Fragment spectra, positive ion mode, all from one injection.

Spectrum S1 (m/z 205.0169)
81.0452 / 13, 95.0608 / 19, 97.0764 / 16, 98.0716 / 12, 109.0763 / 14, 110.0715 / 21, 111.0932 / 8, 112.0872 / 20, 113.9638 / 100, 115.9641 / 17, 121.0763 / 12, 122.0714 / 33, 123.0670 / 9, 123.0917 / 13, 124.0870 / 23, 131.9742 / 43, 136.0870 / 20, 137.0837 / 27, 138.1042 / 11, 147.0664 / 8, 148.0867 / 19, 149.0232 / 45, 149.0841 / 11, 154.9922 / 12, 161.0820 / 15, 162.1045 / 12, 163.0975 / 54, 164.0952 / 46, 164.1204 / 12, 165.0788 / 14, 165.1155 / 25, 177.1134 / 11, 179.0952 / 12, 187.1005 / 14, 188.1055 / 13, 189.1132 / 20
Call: Unassigned. RT = 6.6 min

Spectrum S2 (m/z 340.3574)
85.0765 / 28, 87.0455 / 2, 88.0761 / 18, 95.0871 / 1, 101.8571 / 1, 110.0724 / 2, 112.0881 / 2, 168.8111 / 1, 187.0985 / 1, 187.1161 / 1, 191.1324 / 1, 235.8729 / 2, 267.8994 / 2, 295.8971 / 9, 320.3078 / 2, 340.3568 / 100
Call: Ion formula probably C22H46NO+. This scan alone may not settle the call. RT = 6.4 min

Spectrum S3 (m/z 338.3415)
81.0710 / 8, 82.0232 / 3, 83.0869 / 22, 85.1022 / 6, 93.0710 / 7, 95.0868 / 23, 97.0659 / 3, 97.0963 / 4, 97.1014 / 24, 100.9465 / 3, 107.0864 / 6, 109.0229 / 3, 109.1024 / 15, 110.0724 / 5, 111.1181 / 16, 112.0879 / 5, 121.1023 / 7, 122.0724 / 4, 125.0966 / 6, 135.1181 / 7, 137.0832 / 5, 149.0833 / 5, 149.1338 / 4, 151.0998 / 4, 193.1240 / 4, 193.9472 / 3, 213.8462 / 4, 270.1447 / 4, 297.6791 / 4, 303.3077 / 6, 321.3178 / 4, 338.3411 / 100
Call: Fragments: 107.0864 C8H11+, 97.1014 C7H13+. Ion formula C22H44NO+; adduct and structure open. RT = 6.6 min

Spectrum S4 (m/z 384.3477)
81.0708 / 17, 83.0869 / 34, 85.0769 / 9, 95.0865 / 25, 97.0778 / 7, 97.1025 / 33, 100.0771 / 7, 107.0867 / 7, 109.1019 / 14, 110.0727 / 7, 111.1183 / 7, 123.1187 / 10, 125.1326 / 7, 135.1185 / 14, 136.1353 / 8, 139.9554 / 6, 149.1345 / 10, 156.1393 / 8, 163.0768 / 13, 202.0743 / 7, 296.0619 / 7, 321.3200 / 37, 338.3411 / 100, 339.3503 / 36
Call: C23H46NO3+; most likely C23H45NO3 as [M+H]+. No structure assigned. This scan alone may not settle the call. Confidence 0.72. RT = 6.7 min

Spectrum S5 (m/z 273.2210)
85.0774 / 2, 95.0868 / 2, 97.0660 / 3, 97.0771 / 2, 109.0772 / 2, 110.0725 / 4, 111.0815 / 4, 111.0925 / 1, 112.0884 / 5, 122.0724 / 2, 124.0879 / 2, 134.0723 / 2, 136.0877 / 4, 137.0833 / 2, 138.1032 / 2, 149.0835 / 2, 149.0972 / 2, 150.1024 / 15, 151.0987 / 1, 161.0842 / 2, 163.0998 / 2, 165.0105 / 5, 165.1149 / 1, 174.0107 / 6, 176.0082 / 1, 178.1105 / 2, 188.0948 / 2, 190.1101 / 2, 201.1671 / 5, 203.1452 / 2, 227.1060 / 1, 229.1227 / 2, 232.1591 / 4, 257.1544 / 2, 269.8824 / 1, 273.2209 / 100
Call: Ion formula probably C19H29O+. This scan alone may not settle the call. RT = 6.6 min

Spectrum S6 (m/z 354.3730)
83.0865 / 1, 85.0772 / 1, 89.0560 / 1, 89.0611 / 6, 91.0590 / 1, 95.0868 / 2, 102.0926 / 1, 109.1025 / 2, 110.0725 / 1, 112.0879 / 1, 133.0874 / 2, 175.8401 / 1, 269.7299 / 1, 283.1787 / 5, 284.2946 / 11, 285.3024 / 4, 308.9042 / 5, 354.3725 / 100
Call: Fragment formulas: 284.2946 C18H38NO+, 83.0865 C6H11+. [M+H]+ of C23H47NO; probably amylamine-C18:0, CCCCCCCCCCCCCCCCCC(=O)NCCCCC or a near isomer. RT = 6.4 min

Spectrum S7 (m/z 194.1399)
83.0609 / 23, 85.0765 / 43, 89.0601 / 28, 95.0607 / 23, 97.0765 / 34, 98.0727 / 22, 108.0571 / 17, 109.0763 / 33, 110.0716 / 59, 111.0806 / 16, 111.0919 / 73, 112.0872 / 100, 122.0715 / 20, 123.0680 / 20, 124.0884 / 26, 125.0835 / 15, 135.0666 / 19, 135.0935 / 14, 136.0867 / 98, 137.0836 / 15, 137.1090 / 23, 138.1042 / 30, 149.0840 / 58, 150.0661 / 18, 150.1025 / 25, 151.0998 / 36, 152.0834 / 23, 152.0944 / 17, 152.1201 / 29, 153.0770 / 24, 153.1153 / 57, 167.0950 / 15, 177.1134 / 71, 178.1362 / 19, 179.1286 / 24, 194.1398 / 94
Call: Neutral losses: NH3 to 177.1134, C3H6 to 152.0944. Ion formula C9H16N5+; adduct and structure open. RT = 6.6 min

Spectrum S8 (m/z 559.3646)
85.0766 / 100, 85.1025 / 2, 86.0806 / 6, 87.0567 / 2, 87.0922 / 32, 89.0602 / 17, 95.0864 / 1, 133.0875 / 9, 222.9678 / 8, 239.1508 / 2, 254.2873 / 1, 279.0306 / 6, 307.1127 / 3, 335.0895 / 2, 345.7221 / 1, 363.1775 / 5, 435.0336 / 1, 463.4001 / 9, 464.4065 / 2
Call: Ion formula probably C32H52N2O4P+. Another ion of the same compound would help confirm this. Confidence 0.67. RT = 6.6 min

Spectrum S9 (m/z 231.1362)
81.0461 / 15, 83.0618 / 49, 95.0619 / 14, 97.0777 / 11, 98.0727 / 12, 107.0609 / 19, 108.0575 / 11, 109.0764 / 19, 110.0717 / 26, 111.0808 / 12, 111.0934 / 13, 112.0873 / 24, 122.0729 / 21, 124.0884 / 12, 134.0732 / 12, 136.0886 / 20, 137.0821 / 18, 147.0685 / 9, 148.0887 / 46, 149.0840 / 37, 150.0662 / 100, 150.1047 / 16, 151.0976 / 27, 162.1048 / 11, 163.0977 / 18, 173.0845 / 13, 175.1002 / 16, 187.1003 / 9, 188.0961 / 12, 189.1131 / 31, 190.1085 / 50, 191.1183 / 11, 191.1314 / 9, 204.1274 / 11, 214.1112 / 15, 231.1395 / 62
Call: Small ions: 163.0977 C8H11N4+, 151.0976 C7H11N4+, 137.0821 C6H9N4+, 112.0873 C5H10N3+, 111.0808 C7H11O+, 110.0717 C5H8N3+, 109.0764 C6H9N2+. RT = 6.4 min

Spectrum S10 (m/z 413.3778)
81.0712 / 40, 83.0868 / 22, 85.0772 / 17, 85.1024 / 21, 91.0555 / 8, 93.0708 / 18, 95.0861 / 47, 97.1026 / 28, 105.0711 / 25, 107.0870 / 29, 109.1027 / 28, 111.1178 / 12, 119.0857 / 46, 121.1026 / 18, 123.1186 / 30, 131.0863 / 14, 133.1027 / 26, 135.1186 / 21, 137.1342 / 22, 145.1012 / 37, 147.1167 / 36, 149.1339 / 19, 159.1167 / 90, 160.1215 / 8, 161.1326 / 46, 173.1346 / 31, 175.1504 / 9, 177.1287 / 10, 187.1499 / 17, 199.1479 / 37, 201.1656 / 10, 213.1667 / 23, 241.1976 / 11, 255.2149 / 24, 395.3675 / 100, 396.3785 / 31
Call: Neutral losses: H2O to 395.3675. Ranked ion formulas (unconfirmed): C29H49O+, score 0.92. If C29H49O+: fragment formulas: 395.3675 C29H47+, 159.1167 C12H15+, 119.0857 C9H11+, 95.0861 C7H11+. RT = 6.3 min

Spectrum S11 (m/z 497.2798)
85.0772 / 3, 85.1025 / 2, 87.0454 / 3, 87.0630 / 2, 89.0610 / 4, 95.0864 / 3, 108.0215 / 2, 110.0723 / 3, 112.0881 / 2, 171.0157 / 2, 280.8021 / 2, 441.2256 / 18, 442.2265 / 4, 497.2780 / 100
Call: Ion formula probably C24H41N4O5S+. This scan alone may not settle the call. RT = 6.5 min

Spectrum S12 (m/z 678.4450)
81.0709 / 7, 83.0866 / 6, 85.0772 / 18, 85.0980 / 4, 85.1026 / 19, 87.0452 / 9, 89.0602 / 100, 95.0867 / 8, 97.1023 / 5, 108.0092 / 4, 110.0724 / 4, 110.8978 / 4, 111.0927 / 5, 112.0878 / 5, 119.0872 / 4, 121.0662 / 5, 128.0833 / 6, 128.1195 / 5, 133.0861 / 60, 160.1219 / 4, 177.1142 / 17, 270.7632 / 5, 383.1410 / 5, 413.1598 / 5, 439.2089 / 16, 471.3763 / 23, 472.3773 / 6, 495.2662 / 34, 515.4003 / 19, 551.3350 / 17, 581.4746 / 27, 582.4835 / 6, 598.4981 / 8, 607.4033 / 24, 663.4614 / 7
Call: C31H68NO12S+; most likely C31H64O12S as [M+NH4]+. No structure assigned. This scan alone may not settle the call. Confidence 0.73. RT = 6.3 min.
Ranked candidates for C31H64O12S [M+NH4]+: CCCCCCCCCCCCCCCOCCOCCOCCOCCOCCOCCOCCOCCOS(=O)(=O)O (in silico): 0.12 | none of these: 0.88

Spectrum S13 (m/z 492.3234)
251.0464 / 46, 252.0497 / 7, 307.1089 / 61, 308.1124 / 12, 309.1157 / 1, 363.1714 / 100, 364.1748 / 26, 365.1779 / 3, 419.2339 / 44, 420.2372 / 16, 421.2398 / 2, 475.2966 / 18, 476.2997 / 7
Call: Neutral losses: NH3 to 475.2966. Fragments: 419.2339 C24H36O4P+, 363.1714 C20H28O4P+, 307.1089 C16H20O4P+, 251.0464 C12H12O4P+. Tentatively bis(2,4-ditert-butylphenyl) hydrogen phosphate, CC(C)(C)c1ccc(OP(=O)(O)Oc2ccc(C(C)(C)C)cc2C(C)(C)C)c(C(C)(C)C)c1 (C28H43O4P, [M+NH4]+). Class: Organic phosphoric acids and derivatives. Confidence 0.64. RT = 6.4 min.
Ranked candidates for C28H43O4P [M+NH4]+: bis(2,4-ditert-butylphenyl) hydrogen phosphate, CC(C)(C)c1ccc(OP(=O)(O)Oc2ccc(C(C)(C)C)cc2C(C)(C)C)c(C(C)(C)C)c1: 0.64 | bis(2,6-ditert-butylphenyl) hydrogen phosphate, CC(C)(C)c1cccc(C(C)(C)C)c1OP(=O)(O)Oc1c(C(C)(C)C)cccc1C(C)(C)C: 0.04 | bis(3,5-ditert-butylphenyl) hydrogen phosphate, CC(C)(C)c1cc(OP(=O)(O)Oc2cc(C(C)(C)C)cc(C(C)(C)C)c2)cc(C(C)(C)C)c1: 0.03 | none of these: 0.29

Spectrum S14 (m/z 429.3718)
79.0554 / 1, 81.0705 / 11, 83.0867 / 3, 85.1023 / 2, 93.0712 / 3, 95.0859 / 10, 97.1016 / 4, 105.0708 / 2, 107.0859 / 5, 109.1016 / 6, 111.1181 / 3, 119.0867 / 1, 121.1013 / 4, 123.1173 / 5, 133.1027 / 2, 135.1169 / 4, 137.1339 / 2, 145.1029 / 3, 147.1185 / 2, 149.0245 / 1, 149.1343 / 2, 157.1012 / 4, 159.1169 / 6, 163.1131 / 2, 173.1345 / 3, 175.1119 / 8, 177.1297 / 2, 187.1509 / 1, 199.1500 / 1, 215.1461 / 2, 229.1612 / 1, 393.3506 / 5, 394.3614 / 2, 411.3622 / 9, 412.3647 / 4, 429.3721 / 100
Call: Neutral losses: H2O to 411.3622, 2 H2O to 393.3506. Assigned ions: 411.3622 C29H47O+, 175.1119 C12H15O+, 159.1169 C12H15+, 109.1016 C8H13+, 95.0859 C7H11+, 81.0705 C6H9+. [M+H]+ of C29H48O2; a weak lead is CCC(CCC(C)C1CCC2C3C(=O)C=C4CC(O)CCC4(C)C3CCC12C)C(C)C or something close to it. Class: Steroids and steroid derivatives. Confidence 0.50. RT = 6.4 min.
Ranked candidates for C29H48O2 [M+H]+: CCC(CCC(C)C1CCC2C3C(=O)C=C4CC(O)CCC4(C)C3CCC12C)C(C)C: 0.24 | 6alpha-hydroxystigmast-4-en-3-one, CCC(CCC(C)C1CCC2C3CC(O)C4=CC(=O)CCC4(C)C3CCC12C)C(C)C: 0.10 | CCC(CCC(C)C1CCC2C3C(C=O)=C4CC(O)CCC4(C)C3CCC12C)C(C)C: 0.05 | none of these: 0.61

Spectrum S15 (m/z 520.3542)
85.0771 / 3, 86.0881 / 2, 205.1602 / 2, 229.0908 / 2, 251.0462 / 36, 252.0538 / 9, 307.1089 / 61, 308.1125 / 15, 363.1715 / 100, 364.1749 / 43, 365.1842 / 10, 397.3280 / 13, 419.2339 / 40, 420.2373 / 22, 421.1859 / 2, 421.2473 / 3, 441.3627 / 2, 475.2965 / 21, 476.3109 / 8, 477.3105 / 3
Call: Neutral losses: C2H7N to 475.2965. Tentatively bis(2,4-ditert-butylphenyl) ethyl phosphate, CCOP(=O)(Oc1ccc(C(C)(C)C)cc1C(C)(C)C)Oc1ccc(C(C)(C)C)cc1C(C)(C)C (C30H47O4P, [M+NH4]+). Confidence 0.67. RT = 6.5 min.
Ranked candidates for C30H47O4P [M+NH4]+: bis(2,4-ditert-butylphenyl) ethyl phosphate, CCOP(=O)(Oc1ccc(C(C)(C)C)cc1C(C)(C)C)Oc1ccc(C(C)(C)C)cc1C(C)(C)C: 0.67 | none of these: 0.33

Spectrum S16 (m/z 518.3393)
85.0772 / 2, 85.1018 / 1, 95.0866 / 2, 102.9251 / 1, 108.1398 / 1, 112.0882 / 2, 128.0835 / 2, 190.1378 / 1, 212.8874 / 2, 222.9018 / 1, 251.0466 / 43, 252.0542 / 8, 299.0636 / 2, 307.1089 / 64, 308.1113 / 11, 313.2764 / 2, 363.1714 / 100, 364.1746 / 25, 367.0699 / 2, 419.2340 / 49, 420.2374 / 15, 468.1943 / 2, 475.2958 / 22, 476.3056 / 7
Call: Ion formula probably C30H49NO4P+. Confidence 0.70. RT = 6.6 min

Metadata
Listed for the study as a whole: Homo sapiens, environmental samples
MS platform: Orbitrap (Q-Exactive)
Study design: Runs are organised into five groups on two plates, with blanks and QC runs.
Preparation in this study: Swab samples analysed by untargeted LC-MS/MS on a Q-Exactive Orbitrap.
Sample: material: swab
